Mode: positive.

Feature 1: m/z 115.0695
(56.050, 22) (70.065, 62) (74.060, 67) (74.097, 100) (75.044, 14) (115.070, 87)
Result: Composition C4H8N3O+; not identified further. The selected precursor is its M+1 isotope peak. Retention time: 32.1 min. CE 53.

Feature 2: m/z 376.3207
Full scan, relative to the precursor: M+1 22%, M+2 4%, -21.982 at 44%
(67.055, 16)[C5H7+] (69.070, 9)[C5H9+] (72.081, 68)[C4H10N+] (81.062, 10) (91.054, 16)[C7H7+] (119.912, 11) (216.996, 11) (249.113, 14) (332.330, 11) (376.322, 100)[C24H42NO2+ precursor]
Result: Ion formula probably C24H42NO2+. Confidence 0.82. Retention time: 32.2 min. CE 53.
Candidates for C24H41NO2 [M+H]+, with the chance of each: N-(4-hydroxybutyl)icosa-5,8,11,14-tetraenamide, CCCCCC=CCC=CCC=CCC=CCCCC(=O)NCCCCO, p=0.43 | N-(2-hydroxybutyl)icosa-5,8,11,14-tetraenamide, CCCCCC=CCC=CCC=CCC=CCCCC(=O)NCC(O)CC, p=0.04 | other, p=0.53

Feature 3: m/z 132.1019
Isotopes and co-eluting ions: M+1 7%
(69.070, 9)[C5H9+] (86.097, 100)[C5H12N+] (90.056, 4) (132.102, 8)[C6H14NO2+ precursor]
Result: Tentatively Leucine, CC(C)CC(N)C(=O)O or a related isomer (C6H13NO2, [M+H]+). Confidence 0.54. Retention time: 32.2 min. CE 53.
Candidates for C6H13NO2 [M+H]+, with the chance of each: Leucine, CC(C)CC(N)C(=O)O, p=0.54 | Isoleucine, CCC(C)C(N)C(=O)O, p=0.06 | other, p=0.40

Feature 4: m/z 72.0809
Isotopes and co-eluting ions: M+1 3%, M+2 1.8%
(55.055, 2)[C4H7+] (56.050, 13)[C3H6N+] (57.058, 39) (60.775, 1) (66.385, 1) (70.065, 9) (72.081, 100)[C4H10N+ precursor]
Result: Composition C4H10N+; not identified further. Confidence 1.00. Retention time: 32.2 min. CE 53.

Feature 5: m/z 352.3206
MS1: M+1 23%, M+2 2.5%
(55.055, 9)[C4H7+] (67.054, 23)[C5H7+] (70.066, 12)[C4H8N+] (72.081, 93)[C4H10N+] (79.054, 7)[C6H7+] (81.070, 16)[C6H9+] (86.966, 7) (90.092, 19)[C4H12NO+] (92.005, 4) (93.002, 4) (95.086, 10)[C7H11+] (109.102, 4)[C8H13+] (308.207, 4) (352.321, 100)[C22H42NO2+ precursor]
Result: Tentatively 2-(dimethylamino)ethyl (9Z,12Z)-octadeca-9,12-dienoate, CCCCCC=CCC=CCCCCCCCC(=O)OCCN(C)C or a related isomer (C22H41NO2, [M+H]+). Confidence 0.55. Retention time: 32.2 min. CE 53.
Candidates for C22H41NO2 [M+H]+, with the chance of each: 2-(dimethylamino)ethyl (9Z,12Z)-octadeca-9,12-dienoate, CCCCCC=CCC=CCCCCCCCC(=O)OCCN(C)C, p=0.55 | N-(1-hydroxybutan-2-yl)octadeca-9,12-dienamide, CCCCCC=CCC=CCCCCCCCC(=O)NC(CC)CO, p=0.05 | other, p=0.40

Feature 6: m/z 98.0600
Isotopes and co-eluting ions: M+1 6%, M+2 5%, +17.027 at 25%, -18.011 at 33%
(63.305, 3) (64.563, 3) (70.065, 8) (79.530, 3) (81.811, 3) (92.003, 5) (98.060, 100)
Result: Ion formula probably C5H8NO+. A better scan would help confirm this. Retention time: 32.2 min. CE 53.

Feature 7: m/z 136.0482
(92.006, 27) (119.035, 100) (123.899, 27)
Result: Composition C4H7N3NaO+; not identified further. This ion alone may not settle the call. The spectrum may be mixed. Retention time: 32.2 min. CE 53.

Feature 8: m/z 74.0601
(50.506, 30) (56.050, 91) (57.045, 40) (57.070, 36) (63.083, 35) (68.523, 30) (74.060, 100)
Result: C3H8NO+; most likely C3H7NO as [M+H]+. No structure assigned. The spectrum may be mixed. Retention time: 32.2 min. CE 53.

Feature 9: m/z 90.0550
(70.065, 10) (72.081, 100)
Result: Composition C3H8NO2+; not identified further. Some main peaks are unassigned, so the spectrum may be mixed. The spectrum may be mixed. Retention time: 32.2 min. CE 53.

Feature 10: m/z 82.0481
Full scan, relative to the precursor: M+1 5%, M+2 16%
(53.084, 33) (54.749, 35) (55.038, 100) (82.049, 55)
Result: Composition C4H5N2+; not identified further. The selected precursor is its M+1 isotope peak. Retention time: 32.2 min. CE 53.

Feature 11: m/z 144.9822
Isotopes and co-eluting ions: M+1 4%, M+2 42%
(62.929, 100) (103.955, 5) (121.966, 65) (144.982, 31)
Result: Reads as inorganic or metal-containing ion. Confidence 0.80. Retention time: 32.3 min. CE 53.

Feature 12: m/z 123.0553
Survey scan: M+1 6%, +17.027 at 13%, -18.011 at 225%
(80.050, 34)[C5H6N+] (95.061, 14)[C5H7N2+] (95.068, 8) (96.044, 12)[C5H6NO+] (123.055, 100)[C6H7N2O+ precursor]
Result: [M+H]+ of C6H6N2O; best candidate, uncertain: Nicotinamide, NC(=O)c1cccnc1. Confidence 0.69. Retention time: 32.3 min. CE 53.
Candidates for C6H6N2O [M+H]+, with the chance of each: Nicotinamide, NC(=O)c1cccnc1, p=0.69 | Isonicotinamide, NC(=O)c1ccncc1, p=0.04 | other, p=0.27

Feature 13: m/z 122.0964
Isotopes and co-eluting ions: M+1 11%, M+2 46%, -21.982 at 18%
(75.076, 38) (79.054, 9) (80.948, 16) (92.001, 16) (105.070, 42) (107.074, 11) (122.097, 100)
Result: Composition C8H12N+; not identified further. Retention time: 32.3 min. CE 53.

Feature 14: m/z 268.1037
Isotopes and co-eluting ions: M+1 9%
(114.043, 6) (119.035, 10)[C5H3N4+] (125.041, 6) (136.062, 100)[C5H6N5+ protonated adenine] (137.046, 11)[C5H5N4O+] (152.943, 6) (166.973, 6) (168.119, 6) (202.202, 7) (268.105, 18)[C10H14N5O4+ precursor]
Result: [M+H]+ of C10H13N5O4, probably Adenosine, Nc1ncnc2c1ncn2C1OC(CO)C(O)C1O. Class: Purine nucleosides. Confidence 0.82. Retention time: 32.3 min. CE 53.
Candidates for C10H13N5O4 [M+H]+, with the chance of each: Adenosine, Nc1ncnc2c1ncn2C1OC(CO)C(O)C1O, p=0.82 | other, p=0.18

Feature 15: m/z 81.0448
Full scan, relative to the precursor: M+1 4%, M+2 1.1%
(53.998, 48) (54.034, 100)[C3H4N+] (81.045, 57)[C4H5N2+ precursor]
Result: C4H5N2+; most likely C4H4N2 as [M+H]+. No structure assigned. Confidence 0.88. Retention time: 32.4 min. CE 53.
Candidates for C4H4N2 [M+H]+, with the chance of each: Pyrimidine, c1cncnc1, p=0.15 | Pyridazine, c1ccnnc1, p=0.07 | Pyrazine, c1cnccn1, p=0.07 | other, p=0.71

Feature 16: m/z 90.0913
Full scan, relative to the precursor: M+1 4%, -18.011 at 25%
(70.065, 11) (72.081, 100)[C4H10N+] (90.091, 55)[C4H12NO+ precursor]
Result: [M+H]+ of C4H11NO, probably Dimethylethanolamine, CN(C)CCO. Confidence 0.77. Retention time: 32.4 min. CE 53.
Candidates for C4H11NO [M+H]+, with the chance of each: Dimethylethanolamine, CN(C)CCO, p=0.77 | other, p=0.23

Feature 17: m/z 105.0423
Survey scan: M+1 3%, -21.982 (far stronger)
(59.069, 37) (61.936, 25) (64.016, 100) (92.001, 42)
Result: Ion formula probably C4H6N2Na+. Retention time: 32.4 min. CE 53.

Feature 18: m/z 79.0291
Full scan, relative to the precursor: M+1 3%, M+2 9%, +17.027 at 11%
(52.019, 100)[C3H2N+] (58.405, 8) (68.642, 8) (79.029, 12)[C4H3N2+ precursor]
Result: C4H3N2+; most likely C4H2N2 as [M+H]+. No structure assigned. A better scan would help confirm this. Confidence 0.89. Retention time: 32.4 min. CE 53.
Candidates for C4H2N2 [M+H]+, with the chance of each: fumaronitrile, N#CC=CC#N, p=0.30 | other, p=0.70

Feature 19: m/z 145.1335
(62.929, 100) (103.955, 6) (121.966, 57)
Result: Ion formula probably C7H17N2O+. This ion alone may not settle the call. Some main peaks are unassigned, so the spectrum may be mixed. The spectrum may be mixed. Retention time: 32.4 min. CE 53.

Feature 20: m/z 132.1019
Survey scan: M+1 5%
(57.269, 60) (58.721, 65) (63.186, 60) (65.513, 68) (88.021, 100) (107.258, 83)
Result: Composition C6H14NO2+; not identified further. A better scan would help confirm this. Some main peaks are unassigned, so the spectrum may be mixed. Retention time: 32.4 min. CE 53.

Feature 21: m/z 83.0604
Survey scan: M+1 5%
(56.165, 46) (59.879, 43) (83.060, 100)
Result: Composition C4H7N2+; not identified further. A better scan would help confirm this. Retention time: 32.4 min. CE 53.

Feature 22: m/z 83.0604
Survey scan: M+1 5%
(56.050, 100)[C3H6N+] (64.832, 33) (69.878, 26)
Result: C4H7N2+; most likely C4H6N2 as [M+H]+. No structure assigned. A better scan would help confirm this. Confidence 0.71. Retention time: 32.4 min. CE 53.
Candidates for C4H6N2 [M+H]+, with the chance of each: Fomepizole, Cc1cn[nH]c1, p=0.37 | 1-Methylimidazole, Cn1ccnc1, p=0.11 | 4-methylimidazole, Cc1cnc[nH]1, p=0.05 | other, p=0.47

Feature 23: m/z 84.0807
(56.050, 31)[C3H6N+] (56.081, 9) (84.081, 100)[C5H10N+ precursor]
Result: Composition C5H10N+; not identified further. A better scan would help confirm this. Confidence 0.98. The spectrum may be mixed. Retention time: 32.4 min. CE 53.
Candidates for C5H9N [M+H]+, with the chance of each: Pentanenitrile, CCCCC#N, p=0.11 | 2-Methylbutyronitrile, CCC(C)C#N, p=0.05 | other, p=0.84

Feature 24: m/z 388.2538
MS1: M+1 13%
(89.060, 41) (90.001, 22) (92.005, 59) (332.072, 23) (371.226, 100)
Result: Ion formula probably C16H38NO9+. A better scan would help confirm this. Retention time: 32.4 min. CE 53.

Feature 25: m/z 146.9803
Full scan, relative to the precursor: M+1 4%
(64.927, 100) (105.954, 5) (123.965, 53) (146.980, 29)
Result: Reads as inorganic or metal-containing ion. Confidence 0.80. Retention time: 32.5 min. CE 53.

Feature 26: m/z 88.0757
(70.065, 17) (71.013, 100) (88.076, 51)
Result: C4H10NO+; most likely C4H9NO as [M+H]+. No structure assigned. Some main peaks are unassigned, so the spectrum may be mixed. The spectrum may be mixed. Retention time: 32.5 min. CE 53.

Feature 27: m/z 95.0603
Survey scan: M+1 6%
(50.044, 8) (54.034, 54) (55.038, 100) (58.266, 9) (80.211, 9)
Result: Ion formula probably C5H7N2+. Some main peaks are unassigned, so the spectrum may be mixed. Retention time: 32.5 min. CE 53.

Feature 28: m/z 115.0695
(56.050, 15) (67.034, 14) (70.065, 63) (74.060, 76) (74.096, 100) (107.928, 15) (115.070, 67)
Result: Composition C4H8N3O+; not identified further. The selected precursor is its M+1 isotope peak. Retention time: 32.5 min. CE 53.

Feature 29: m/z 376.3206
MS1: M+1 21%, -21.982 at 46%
(67.054, 15)[C5H7+] (72.081, 98)[C4H10N+] (90.091, 19)[C4H12NO+] (92.004, 17) (168.875, 12) (376.322, 100)[C24H42NO2+ precursor]
Result: C24H42NO2+; most likely C24H41NO2 as [M+H]+. No structure assigned. Confidence 0.78. Retention time: 32.5 min. CE 53.
Candidates for C24H41NO2 [M+H]+, with the chance of each: CCCCCC=CCC=CCC=CCC=CCCCC(=O)OCCN(C)C, p=0.17 | N-(4-hydroxybutyl)icosa-5,8,11,14-tetraenamide, CCCCCC=CCC=CCC=CCC=CCCCC(=O)NCCCCO, p=0.05 | other, p=0.78

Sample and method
Source: Mus musculus
Mass spectrometer: Thermo Q Exactive Orbitrap
Treatment: intracerebroventricular leptin
Time: 4 h after injection
Material: duodenum intestinal content
Dose: 3 µg per mouse
Run details: sample source: Intestinal content; chromatography: HILIC; Merck SeQuant ZIC-HILIC (150 x 2.1 mm, 5 µm)
Study: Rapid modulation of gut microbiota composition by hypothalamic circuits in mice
